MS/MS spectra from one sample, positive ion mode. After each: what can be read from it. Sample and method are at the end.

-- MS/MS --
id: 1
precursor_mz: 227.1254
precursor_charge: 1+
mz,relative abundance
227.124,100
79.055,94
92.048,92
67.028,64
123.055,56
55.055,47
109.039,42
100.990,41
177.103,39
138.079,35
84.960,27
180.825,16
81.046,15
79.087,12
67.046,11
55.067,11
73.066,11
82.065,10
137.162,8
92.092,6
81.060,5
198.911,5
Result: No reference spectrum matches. No formula scored well. Fragments with one fitting formula: 82.065 C5H8N+, 67.028 C3H3N2+, 55.055 C4H7+. Retention time: 7.5 min.

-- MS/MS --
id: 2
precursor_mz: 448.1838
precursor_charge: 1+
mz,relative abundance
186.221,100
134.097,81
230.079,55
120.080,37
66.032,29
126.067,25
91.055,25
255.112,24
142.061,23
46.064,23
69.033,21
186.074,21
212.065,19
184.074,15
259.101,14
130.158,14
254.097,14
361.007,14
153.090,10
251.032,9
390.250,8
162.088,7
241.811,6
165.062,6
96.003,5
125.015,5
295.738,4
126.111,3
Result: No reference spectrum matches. No formula scored well. Fragments with one fitting formula: 142.061 C5H8N3O2+, 134.097 C9H12N+, 130.158 C8H20N+, 120.080 C8H10N+. Often a marker: 120.080 (phenylalanine immonium); isomers are possible. Retention time: 7.4 min.

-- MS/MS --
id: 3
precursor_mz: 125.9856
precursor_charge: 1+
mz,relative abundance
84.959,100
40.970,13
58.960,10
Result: Likely inorganic or metal-containing ion. A better scan would help confirm this. Estimated probability 0.78. Retention time: 7.2 min.

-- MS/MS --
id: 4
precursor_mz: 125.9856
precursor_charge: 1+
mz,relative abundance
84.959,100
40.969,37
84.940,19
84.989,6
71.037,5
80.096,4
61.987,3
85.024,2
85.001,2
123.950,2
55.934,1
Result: Likely inorganic or metal-containing ion. Estimated probability 0.80. Retention time: 7.2 min.

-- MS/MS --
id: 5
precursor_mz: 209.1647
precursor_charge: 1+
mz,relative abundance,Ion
137.071,100,C7H9N2O+ (C5H12 lost)
109.076,26,C6H9N2+
68.049,22,C4H6N+
138.078,17,C7H10N2O+•
83.060,5,C4H7N2+
42.033,5,C2H4N+
41.038,5,C3H5+
110.048,3,
151.087,3,
67.041,2,
55.017,2,
56.049,2,
43.055,2,
124.063,2,
78.033,2,
80.049,2,
82.063,2,
137.131,2,
67.055,1,
139.088,1,
82.981,1,
95.086,1,
98.096,1,
207.147,1,
54.034,1,
97.039,1,
55.054,1,
119.060,1,
Result: C12H21N2O+; most likely C12H20N2O as [M+H]+. No structure assigned. Estimated probability 0.79. Retention time: 7.3 min.
Possible structures for C12H20N2O [M+H]+ (probability): Deoxyaspergillic acid, CCC(C)c1cnc(CC(C)C)c(=O)[nH]1, p=8%; 5-sec-Butyl-2-isopropyl-3-methoxypyrazine, CCC(C)c1cnc(C(C)C)c(OC)n1, p=3%; 5-Isobutyl-2-isopropyl-3-methoxypyrazine, COc1nc(CC(C)C)cnc1C(C)C, p=3%; something else, p=86%

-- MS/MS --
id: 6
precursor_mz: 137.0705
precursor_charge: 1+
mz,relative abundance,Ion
42.033,100,C2H4N+ (C5H5NO lost)
54.033,89,C3H4N+ (C4H5NO lost)
41.038,87,C3H5+ (C4H4N2O lost)
67.041,69,
51.022,58,C4H3+ (C3H6N2O lost)
122.093,56,
68.049,55,C4H6N+ (C3H3NO lost)
77.038,44,C6H5+ (CH4N2O lost)
43.040,43,
53.038,23,C4H5+ (C3H4N2O lost)
55.934,22,
46.986,16,
56.048,15,
62.980,13,
122.112,10,
51.057,4,
41.063,4,
122.130,3,
42.065,2,
67.083,2,
43.071,2,
Result: Composition C7H9N2O+; not identified further. A better scan would help confirm this. Estimated probability 0.97. Retention time: 7.4 min.

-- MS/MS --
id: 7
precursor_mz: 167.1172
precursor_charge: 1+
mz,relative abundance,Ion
137.071,100,C7H9N2O+ (C2H6 lost)
40.969,35,
67.029,31,C3H3N2+
68.050,30,C4H6N+ (C5H9NO lost)
109.076,30,C6H9N2+ (C3H6O lost)
84.959,29,
41.038,20,C3H5+
82.065,13,C5H8N+ (C4H7NO lost)
110.048,12,C5H6N2O+•
56.964,11,
138.079,10,C7H10N2O+•
65.038,9,C5H5+
78.033,8,C5H4N+ (C4H11NO lost)
54.033,6,
69.056,6,
95.061,6,C5H7N2+ (C4H8O lost)
82.052,6,
52.029,6,
42.034,5,C2H4N+
56.049,4,C3H6N+
119.057,4,
78.952,4,
41.026,3,
57.069,3,
91.054,3,
94.065,3,
58.960,3,
80.050,3,
Result: Tentative composition C9H15N2O+. Possibly formed in the source. Estimated probability 0.89. Retention time: 7.3 min.

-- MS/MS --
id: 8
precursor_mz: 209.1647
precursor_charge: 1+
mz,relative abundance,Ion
123.055,100,C6H7N2O+ (C6H14 lost)
137.071,38,C7H9N2O+ (C5H12 lost)
124.063,32,C6H8N2O+•
80.050,18,C5H6N+
95.060,11,C5H7N2+
109.077,9,C6H9N2+
68.049,8,C4H6N+
96.068,7,
43.054,7,C3H7+
125.070,6,C6H9N2O+ (C6H12 lost)
138.079,6,
81.045,6,C4H5N2+
41.038,5,C3H5+
107.036,5,
53.002,4,C3HO+
79.042,4,
54.034,4,C3H4N+
78.034,4,C5H4N+
42.034,4,
110.047,4,
53.038,3,
81.068,3,
123.096,3,
56.049,3,
167.117,3,
81.055,3,
55.054,3,
83.061,3,
Result: C12H21N2O+; most likely C12H20N2O as [M+H]+. No structure assigned. Estimated probability 0.86. Retention time: 7.5 min.
Possible structures for C12H20N2O [M+H]+ (probability): Flavacol, CC(C)Cc1cnc(CC(C)C)c(=O)[nH]1, p=23%; Deoxyaspergillic acid, CCC(C)c1cnc(CC(C)C)c(=O)[nH]1, p=5%; something else, p=72%

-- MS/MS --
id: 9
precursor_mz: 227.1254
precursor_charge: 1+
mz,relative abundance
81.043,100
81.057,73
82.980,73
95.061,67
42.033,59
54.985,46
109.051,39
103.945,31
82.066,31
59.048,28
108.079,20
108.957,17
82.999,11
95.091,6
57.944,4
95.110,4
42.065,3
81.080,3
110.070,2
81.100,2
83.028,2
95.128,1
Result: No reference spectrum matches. No formula scored well. Fragments with one fitting formula: 82.066 C5H8N+, 42.033 C2H4N+. Retention time: 7.5 min.

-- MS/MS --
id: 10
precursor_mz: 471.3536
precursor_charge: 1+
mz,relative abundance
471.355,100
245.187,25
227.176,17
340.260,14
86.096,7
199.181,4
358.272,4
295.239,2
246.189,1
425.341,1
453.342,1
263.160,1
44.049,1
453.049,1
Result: C24H47N4O5+; most likely C24H46N4O5 as [M+H]+. No structure assigned. Retention time: 7.4 min.

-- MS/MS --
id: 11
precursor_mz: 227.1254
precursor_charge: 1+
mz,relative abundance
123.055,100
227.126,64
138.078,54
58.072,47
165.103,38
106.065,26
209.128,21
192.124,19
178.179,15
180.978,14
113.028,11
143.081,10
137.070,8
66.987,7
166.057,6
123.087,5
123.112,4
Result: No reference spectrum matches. No formula scored well. Fragments with one fitting formula: 106.065 C7H8N+. Retention time: 7.5 min.

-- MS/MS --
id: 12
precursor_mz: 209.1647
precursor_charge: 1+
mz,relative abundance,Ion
123.055,100,C6H7N2O+ (C6H14 lost)
137.071,74,C7H9N2O+ (C5H12 lost)
124.063,37,C6H8N2O+•
80.049,25,C5H6N+
68.049,20,C4H6N+
95.060,17,C5H7N2+
109.076,15,C6H9N2+
43.053,12,C3H7+
138.079,12,C7H10N2O+•
125.071,12,C6H9N2O+ (C6H12 lost)
79.042,11,C5H5N+•
42.034,10,C2H4N+
96.068,9,
41.038,7,C3H5+
105.044,7,C6H5N2+
110.047,6,
54.033,5,C3H4N+
83.061,5,C4H7N2+
167.118,5,C9H15N2O+ (C3H6 lost)
151.087,4,C8H11N2O+ (C4H10 lost)
97.076,4,C5H9N2+
53.038,4,C4H5+
81.070,4,
78.034,4,
106.028,3,
82.065,3,
56.049,3,
53.002,3,
Result: C12H21N2O+; most likely C12H20N2O as [M+H]+. No structure assigned. Estimated probability 0.87. Retention time: 7.4 min.
Possible structures for C12H20N2O [M+H]+ (probability): Flavacol, CC(C)Cc1cnc(CC(C)C)c(=O)[nH]1, p=23%; Deoxyaspergillic acid, CCC(C)c1cnc(CC(C)C)c(=O)[nH]1, p=5%; something else, p=72%

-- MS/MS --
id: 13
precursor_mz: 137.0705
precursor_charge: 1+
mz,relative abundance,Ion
41.038,100,C3H5+ (C4H4N2O lost)
54.033,84,C3H4N+ (C4H5NO lost)
42.033,60,C2H4N+ (C5H5NO lost)
43.041,41,
69.056,35,
68.049,29,C4H6N+ (C3H3NO lost)
78.035,20,C5H4N+ (C2H5NO lost)
53.037,20,
80.051,20,
67.041,17,
41.025,17,
62.982,15,
55.018,13,C3H3O+ (C4H6N2 lost)
65.038,12,C5H5+ (C2H4N2O lost)
81.044,12,C4H5N2+ (C3H4O lost)
123.053,8,
56.965,5,
55.934,5,
95.057,4,
96.044,3,
54.060,3,
66.034,3,
41.063,2,
42.063,2,
54.072,2,
80.085,1,
Result: Composition C7H9N2O+; not identified further. A better scan would help confirm this. Estimated probability 0.97. Retention time: 7.3 min.

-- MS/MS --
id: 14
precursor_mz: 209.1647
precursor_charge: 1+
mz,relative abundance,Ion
137.071,100,C7H9N2O+ (C5H12 lost)
123.055,97,C6H7N2O+ (C6H14 lost)
124.063,34,C6H8N2O+•
80.050,22,C5H6N+
68.049,22,C4H6N+
109.076,18,C6H9N2+
95.060,14,C5H7N2+
41.038,13,C3H5+
138.079,12,C7H10N2O+•
79.042,9,
96.068,7,
125.071,7,C6H9N2O+ (C6H12 lost)
110.047,7,
43.054,6,C3H7+
54.034,5,C3H4N+
56.049,5,C3H6N+
42.033,5,C2H4N+
105.044,5,C6H5N2+
69.057,4,
78.034,4,C5H4N+
82.065,4,
53.038,4,
97.076,3,
83.061,3,
53.002,3,
167.118,3,
82.053,3,
106.028,3,
Result: C12H21N2O+; most likely C12H20N2O as [M+H]+. No structure assigned. Estimated probability 0.87. Retention time: 7.4 min.
Possible structures for C12H20N2O [M+H]+ (probability): Flavacol, CC(C)Cc1cnc(CC(C)C)c(=O)[nH]1, p=23%; Deoxyaspergillic acid, CCC(C)c1cnc(CC(C)C)c(=O)[nH]1, p=5%; something else, p=72%

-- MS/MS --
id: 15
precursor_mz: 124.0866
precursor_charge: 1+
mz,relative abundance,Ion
42.033,100,C2H4N+ (C4H6N2 lost)
60.956,16,
43.017,14,
80.049,12,C5H6N+ (CH4N2 lost)
43.028,8,
55.934,7,
67.934,4,
67.029,3,
43.043,1,
Result: C6H10N3+; most likely C6H9N3 as [M+H]+. No structure assigned. Estimated probability 0.87. Retention time: 7.3 min.
Possible structures for C6H9N3 [M+H]+ (probability): 2-amino-4,6-dimethylpyrimidine, Cc1cc(C)nc(N)n1, p=28%; benzene-1,2,4-triamine, Nc1ccc(N)c(N)c1, p=4%; something else, p=68%

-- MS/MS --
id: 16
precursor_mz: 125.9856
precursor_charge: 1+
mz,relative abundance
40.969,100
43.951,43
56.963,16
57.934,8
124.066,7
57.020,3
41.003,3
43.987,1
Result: Likely inorganic or metal-containing ion. Estimated probability 0.80. Retention time: 7.2 min.

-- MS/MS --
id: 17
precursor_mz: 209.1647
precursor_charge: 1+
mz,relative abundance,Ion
137.071,100,C7H9N2O+ (C5H12 lost)
109.076,17,C6H9N2+
68.049,16,C4H6N+
138.079,13,C7H10N2O+•
41.038,6,C3H5+
110.047,5,
151.086,3,
43.054,3,
82.065,3,
83.060,3,
42.033,2,
123.054,2,
95.060,2,
92.050,2,
167.117,2,
82.052,1,
124.064,1,
55.018,1,
55.054,1,
69.057,1,
Result: C12H21N2O+; most likely C12H20N2O as [M+H]+. No structure assigned. Likely class: Diazines. Estimated probability 0.80. Retention time: 7.3 min.
Possible structures for C12H20N2O [M+H]+ (probability): Deoxyaspergillic acid, CCC(C)c1cnc(CC(C)C)c(=O)[nH]1, p=8%; 5-sec-Butyl-2-isopropyl-3-methoxypyrazine, CCC(C)c1cnc(C(C)C)c(OC)n1, p=3%; 5-Isobutyl-2-isopropyl-3-methoxypyrazine, COc1nc(CC(C)C)cnc1C(C)C, p=3%; something else, p=86%

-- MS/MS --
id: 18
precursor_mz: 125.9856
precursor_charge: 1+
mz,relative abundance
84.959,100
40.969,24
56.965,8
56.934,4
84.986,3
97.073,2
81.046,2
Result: Likely inorganic or metal-containing ion. Estimated probability 0.80. Retention time: 7.3 min.

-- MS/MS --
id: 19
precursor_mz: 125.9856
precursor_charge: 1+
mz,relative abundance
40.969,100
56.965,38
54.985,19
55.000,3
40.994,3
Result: Likely inorganic or metal-containing ion. Estimated probability 0.65. Retention time: 7.3 min.

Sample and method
Source: Aspergillus section Flavi
Mass spectrometer: Agilent Quadrupole Time-of-Flight LC/MS
Sample: extract: isopropanol:ethyl acetate (1:3) with 1% formic acid; material: agar culture plugs; time: 7 days; medium: Czapek yeast agar (CYA)
Project: Chemodiversity in Aspergillus section Flavi
Repository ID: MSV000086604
